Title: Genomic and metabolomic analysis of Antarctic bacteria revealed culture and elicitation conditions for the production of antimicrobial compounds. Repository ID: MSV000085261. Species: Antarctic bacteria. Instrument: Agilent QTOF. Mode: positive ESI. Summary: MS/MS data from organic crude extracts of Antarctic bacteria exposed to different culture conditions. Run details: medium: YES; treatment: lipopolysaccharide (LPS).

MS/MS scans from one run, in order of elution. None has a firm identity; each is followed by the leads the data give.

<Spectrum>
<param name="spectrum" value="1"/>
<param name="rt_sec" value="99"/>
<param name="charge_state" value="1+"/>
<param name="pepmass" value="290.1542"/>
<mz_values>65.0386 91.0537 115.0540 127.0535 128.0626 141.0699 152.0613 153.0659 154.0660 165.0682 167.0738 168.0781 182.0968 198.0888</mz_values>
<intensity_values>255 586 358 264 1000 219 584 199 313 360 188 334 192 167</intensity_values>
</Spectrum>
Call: Formula candidates: C20H20NO+ (72% of fragment height). The first would be C20H19NO as [M+H]+. Assuming C20H20NO+: main product ions: 198.0888 C13H12NO+, 182.0968 C13H12N+, 165.0682 C13H9+, 154.0660 C11H8N+, 141.0699 C11H9+, 127.0535 C10H7+, 115.0540 C9H7+, 91.0537 C7H7+, 65.0386 C5H5+.

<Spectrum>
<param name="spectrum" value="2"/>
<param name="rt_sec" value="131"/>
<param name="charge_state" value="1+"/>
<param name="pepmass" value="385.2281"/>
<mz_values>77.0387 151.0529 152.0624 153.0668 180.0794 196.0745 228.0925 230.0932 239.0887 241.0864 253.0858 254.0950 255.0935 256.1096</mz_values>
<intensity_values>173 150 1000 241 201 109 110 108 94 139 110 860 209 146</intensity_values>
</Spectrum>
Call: Low-mass fragments fit 77.0387 C6H5+.

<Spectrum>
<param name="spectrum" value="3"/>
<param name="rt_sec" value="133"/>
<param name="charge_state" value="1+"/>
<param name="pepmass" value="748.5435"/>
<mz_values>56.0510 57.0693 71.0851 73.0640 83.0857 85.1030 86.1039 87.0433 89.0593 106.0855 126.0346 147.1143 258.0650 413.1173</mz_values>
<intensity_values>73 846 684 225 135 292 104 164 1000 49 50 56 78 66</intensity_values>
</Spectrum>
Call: C36H78NO14+; most likely C36H74O14 as [M+NH4]+. No structure assigned. A better scan would help confirm this.
Peak assignments: 89.0593: C4H9O2+ | 87.0433: C4H7O2+ | 83.0857: C6H11+ | 73.0640: C4H9O+ | 71.0851: C5H11+ | 57.0693: C4H9+
Structure candidates for C36H74O14 [M+NH4]+, most likely first: 0.26 CCCCCCCCCCOCCOCCOCCOCCOCCOCCOCCOCCOCCOCCOCCOCCOCCO | 0.74 other

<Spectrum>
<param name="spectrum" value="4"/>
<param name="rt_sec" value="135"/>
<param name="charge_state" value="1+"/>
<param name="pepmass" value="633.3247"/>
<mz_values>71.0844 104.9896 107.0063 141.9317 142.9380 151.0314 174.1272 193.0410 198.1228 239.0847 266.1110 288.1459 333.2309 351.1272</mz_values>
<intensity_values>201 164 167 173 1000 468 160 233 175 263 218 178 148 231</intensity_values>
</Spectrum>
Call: Low-mass fragments fit 71.0844 C5H11+.

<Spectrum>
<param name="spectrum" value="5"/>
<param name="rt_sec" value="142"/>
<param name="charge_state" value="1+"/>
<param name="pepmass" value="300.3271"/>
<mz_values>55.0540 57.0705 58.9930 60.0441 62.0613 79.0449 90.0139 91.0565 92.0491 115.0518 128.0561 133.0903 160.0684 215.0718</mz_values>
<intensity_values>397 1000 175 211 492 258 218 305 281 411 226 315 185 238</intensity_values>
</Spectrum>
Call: Best ion formula, uncertain: C19H42NO+. A better scan would help confirm this.

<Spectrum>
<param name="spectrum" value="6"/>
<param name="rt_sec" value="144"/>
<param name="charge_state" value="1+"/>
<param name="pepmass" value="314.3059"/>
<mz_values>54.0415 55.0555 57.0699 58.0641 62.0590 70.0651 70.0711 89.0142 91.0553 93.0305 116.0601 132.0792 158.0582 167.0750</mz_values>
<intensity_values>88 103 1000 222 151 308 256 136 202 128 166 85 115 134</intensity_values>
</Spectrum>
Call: Best ion formula, uncertain: C19H40NO2+. A better scan would help confirm this.
Peak assignments: 91.0553: C7H7+ | 70.0651: C4H8N+ | 62.0590: C2H8NO+ | 58.0641: C3H8N+ | 57.0699: C4H9+ | 55.0555: C4H7+
